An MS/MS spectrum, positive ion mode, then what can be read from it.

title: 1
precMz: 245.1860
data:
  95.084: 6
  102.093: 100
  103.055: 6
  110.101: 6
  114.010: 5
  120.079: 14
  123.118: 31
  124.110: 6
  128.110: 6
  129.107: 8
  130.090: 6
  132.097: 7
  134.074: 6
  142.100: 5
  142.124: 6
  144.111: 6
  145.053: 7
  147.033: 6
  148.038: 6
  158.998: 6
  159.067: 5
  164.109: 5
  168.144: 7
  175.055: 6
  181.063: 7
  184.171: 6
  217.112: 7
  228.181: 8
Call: Small ions: 142.124 C8H16NO+. Formula: undetermined. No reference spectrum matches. RT = 2.3 min

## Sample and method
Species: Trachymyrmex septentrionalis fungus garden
Acquired on: maXis
Extract: dichloromethane:methanol 2:1
Material: fungus garden
Method: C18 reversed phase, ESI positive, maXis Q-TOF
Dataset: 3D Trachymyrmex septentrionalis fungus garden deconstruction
